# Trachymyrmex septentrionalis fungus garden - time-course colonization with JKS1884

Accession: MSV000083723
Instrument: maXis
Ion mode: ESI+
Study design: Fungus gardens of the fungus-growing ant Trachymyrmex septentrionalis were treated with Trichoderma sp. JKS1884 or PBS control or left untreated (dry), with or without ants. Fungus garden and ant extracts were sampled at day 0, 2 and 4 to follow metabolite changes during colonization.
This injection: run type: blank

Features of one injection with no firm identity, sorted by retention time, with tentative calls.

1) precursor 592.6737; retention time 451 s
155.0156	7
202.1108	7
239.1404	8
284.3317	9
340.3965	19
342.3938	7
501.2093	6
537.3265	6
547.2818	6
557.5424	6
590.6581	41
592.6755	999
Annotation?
Ion formula probably C41H86N+. This scan alone may not settle the call.

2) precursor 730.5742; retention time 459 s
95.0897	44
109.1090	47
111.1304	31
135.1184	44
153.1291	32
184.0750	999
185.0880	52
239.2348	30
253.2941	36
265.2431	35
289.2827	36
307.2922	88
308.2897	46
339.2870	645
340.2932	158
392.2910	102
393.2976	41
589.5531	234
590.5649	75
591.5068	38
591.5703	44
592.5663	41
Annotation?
The ion is C41H81NO7P+. Class: Glycerophospholipids. This scan alone may not settle the call.
Assigned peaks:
- 135.1184 C10H15+
- 184.0750 C5H15NO4P+
- 590.5649 C35H77NO3P+
- 591.5703 C39H75O3+
- 592.5663 C38H74NO3+

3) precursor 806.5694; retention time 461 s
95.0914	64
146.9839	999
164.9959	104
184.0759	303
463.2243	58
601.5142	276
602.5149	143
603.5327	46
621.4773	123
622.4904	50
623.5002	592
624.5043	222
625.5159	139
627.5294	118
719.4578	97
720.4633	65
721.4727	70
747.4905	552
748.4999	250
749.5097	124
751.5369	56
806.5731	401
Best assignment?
Ion formula probably C44H82NNaO8P+. Class: Glycerophospholipids.
Assigned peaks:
- 146.9839 C4H4O4P+
- 184.0759 C12H10NO+
- 463.2243 C23H37NaO6P+
- 720.4633 C38H68NNaO8P+ (loss of C6H14)
- 749.5097 C41H75NaO8P+ (loss of C3H7N)
- 806.5731 C44H82NNaO8P+ precursor

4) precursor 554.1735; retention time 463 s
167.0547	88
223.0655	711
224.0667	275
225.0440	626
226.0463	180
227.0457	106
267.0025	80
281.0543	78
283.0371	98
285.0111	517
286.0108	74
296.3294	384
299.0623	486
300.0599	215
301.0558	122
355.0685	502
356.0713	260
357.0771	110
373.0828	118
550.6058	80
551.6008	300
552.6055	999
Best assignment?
Reads as siloxane background ion. This scan alone may not settle the call.

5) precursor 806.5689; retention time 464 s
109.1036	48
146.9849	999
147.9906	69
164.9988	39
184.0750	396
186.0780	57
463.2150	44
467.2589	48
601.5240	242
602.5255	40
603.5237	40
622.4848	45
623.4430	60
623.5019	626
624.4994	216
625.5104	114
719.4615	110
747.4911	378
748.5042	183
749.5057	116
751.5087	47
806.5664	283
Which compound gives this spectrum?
Ion formula probably C44H82NNaO8P+.
Assigned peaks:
- 146.9849 C4H4O4P+
- 601.5240 C39H69O4+
- 719.4615 C39H69NaO8P+ (loss of C5H13N)
- 748.5042 C41H74NaO8P+•
- 749.5057 C40H73NNaO8P+•
- 806.5664 C44H82NNaO8P+ precursor

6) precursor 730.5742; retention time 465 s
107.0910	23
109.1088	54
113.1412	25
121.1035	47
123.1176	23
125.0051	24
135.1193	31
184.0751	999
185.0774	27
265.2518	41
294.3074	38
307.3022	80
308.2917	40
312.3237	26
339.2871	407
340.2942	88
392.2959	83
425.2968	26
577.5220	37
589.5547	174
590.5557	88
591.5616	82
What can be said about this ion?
The ion is C41H81NO7P+. Class: Glycerophospholipids. This scan alone may not settle the call.
Assigned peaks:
- 184.0751 C5H15NO4P+
- 307.3022 C21H39O+
- 589.5547 C39H73O3+
- 590.5557 C38H72NO3+

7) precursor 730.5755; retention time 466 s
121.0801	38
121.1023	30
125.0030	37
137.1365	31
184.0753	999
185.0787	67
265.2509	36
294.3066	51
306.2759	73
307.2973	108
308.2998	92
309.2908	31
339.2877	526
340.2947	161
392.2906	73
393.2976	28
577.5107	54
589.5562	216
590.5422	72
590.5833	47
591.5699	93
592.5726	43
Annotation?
The ion is C41H81NO7P+. This scan alone may not settle the call.
Assigned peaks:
- 184.0753 C5H15NO4P+
- 589.5562 C39H73O3+

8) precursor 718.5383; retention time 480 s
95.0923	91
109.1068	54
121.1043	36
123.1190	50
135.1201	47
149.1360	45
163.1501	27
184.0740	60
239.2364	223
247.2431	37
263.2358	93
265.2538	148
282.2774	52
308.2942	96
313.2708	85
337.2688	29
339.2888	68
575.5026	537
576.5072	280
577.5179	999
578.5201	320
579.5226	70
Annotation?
The ion is C39H77NO8P+. This scan alone may not settle the call.

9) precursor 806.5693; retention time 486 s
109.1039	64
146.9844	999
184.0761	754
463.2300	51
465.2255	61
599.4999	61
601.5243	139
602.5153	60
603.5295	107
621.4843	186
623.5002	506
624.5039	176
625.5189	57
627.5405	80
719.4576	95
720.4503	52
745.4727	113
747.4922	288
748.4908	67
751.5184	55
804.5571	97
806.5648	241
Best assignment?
Probably PC 38:6, C46H80NO8P, as [M+H]+. This scan alone may not settle the call.
Assigned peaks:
- 146.9844 C4H4O4P+
- 184.0761 C12H10NO+
- 463.2300 C25H36O6P+
- 601.5243 C39H69O4+
- 602.5153 C38H68NO4+
- 621.4843 C34H70O7P+
- 748.4908 C42H71NO8P+ (loss of C4H10)
- 806.5648 C46H81NO8P+ precursor

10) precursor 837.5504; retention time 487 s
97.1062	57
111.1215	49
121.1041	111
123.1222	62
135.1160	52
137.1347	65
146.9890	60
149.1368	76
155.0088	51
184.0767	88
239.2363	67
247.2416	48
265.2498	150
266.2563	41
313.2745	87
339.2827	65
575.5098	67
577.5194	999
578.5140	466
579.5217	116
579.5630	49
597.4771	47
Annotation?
C43H82O13P+; most likely C43H81O13P as [M+H]+. No structure assigned. This scan alone may not settle the call.
Assigned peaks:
- 247.2416 C18H31+
- 313.2745 C19H37O3+
- 575.5098 C37H67O4+
- 577.5194 C37H69O4+
- 597.4771 C35H65O7+

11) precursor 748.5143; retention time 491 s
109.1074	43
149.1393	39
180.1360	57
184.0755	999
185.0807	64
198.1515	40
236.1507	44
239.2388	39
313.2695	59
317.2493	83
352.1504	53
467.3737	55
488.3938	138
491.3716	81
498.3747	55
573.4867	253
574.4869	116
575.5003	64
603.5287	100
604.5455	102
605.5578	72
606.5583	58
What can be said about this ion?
Ion formula probably C39H75NO10P+.
Assigned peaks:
- 236.1507 C10H22NO5+
- 317.2493 C21H33O2+
- 467.3737 C28H51O5+
- 488.3938 C27H54NO6+
- 498.3747 C28H53NO4P+
- 574.4869 C36H64NO4+

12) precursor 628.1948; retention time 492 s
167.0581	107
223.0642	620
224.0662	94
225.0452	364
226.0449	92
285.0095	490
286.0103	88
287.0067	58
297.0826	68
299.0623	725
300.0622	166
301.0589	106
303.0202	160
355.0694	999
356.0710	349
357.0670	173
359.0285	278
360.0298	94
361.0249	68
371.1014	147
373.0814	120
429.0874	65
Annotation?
Reads as siloxane background ion.

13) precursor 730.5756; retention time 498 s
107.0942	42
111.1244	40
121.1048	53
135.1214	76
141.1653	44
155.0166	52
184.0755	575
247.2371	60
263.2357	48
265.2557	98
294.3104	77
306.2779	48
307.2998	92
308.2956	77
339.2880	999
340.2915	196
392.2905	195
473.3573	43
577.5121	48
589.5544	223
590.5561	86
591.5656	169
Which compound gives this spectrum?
The ion is C41H81NO7P+. This scan alone may not settle the call.

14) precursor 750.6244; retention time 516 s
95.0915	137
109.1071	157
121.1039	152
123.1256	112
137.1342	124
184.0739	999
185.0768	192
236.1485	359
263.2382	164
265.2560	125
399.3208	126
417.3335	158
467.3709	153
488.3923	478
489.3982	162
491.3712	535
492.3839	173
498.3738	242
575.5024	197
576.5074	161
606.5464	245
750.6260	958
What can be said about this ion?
Small ions: 137.1342 C10H17+.

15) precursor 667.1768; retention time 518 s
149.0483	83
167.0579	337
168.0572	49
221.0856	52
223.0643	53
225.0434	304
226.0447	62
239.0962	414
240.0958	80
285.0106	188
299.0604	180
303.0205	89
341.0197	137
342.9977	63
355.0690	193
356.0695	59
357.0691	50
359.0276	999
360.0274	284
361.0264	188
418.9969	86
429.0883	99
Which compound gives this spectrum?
Reads as siloxane background ion.

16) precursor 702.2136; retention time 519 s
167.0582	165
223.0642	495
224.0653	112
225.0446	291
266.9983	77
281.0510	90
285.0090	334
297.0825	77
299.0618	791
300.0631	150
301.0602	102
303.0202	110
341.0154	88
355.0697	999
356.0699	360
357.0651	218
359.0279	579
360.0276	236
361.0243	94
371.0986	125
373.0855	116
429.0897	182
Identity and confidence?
Reads as siloxane background ion.

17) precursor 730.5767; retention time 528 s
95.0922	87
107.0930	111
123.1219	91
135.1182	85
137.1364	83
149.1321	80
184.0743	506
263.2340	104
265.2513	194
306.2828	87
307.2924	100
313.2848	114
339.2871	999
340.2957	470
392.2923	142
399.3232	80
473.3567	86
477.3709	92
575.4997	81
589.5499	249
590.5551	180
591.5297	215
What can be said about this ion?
Ion formula probably C41H81NO7P+.

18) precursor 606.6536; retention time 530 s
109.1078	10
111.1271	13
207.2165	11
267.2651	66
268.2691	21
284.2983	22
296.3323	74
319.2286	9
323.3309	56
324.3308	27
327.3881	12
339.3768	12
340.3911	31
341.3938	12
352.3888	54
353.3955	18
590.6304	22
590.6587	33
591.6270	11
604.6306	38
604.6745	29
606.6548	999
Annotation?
Ion formula probably C41H84NO+.

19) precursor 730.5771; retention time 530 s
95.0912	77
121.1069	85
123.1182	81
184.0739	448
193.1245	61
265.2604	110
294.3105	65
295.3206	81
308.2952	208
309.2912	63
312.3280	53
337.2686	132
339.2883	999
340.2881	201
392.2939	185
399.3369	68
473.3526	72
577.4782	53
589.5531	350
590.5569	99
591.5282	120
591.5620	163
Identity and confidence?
Ion formula probably C41H81NO7P+. Class: Glycerophospholipids.
Assigned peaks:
- 123.1182 C9H15+
- 184.0739 C5H15NO4P+
- 193.1245 C12H17O2+
- 308.2952 C20H38NO+
- 312.3280 C20H42NO+
- 340.2881 C20H38NO3+
- 392.2939 C20H43NO4P+

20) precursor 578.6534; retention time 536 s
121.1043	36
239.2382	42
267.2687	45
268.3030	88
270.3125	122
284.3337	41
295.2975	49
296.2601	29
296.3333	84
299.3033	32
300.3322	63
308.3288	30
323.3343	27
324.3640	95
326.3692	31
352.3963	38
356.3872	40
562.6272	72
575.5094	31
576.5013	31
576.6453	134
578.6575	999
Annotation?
No confident match or formula.

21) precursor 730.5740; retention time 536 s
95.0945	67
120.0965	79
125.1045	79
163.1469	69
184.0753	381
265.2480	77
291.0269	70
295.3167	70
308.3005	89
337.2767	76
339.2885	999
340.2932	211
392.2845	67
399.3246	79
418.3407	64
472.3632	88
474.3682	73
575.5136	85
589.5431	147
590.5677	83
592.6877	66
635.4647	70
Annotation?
The ion is C41H81NO7P+. This scan alone may not settle the call.

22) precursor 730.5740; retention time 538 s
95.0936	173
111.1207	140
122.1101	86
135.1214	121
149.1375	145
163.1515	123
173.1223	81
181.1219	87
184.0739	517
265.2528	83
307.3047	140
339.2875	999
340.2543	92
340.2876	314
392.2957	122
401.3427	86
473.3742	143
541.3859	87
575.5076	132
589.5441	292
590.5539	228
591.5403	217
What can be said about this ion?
The ion is C41H81NO7P+.
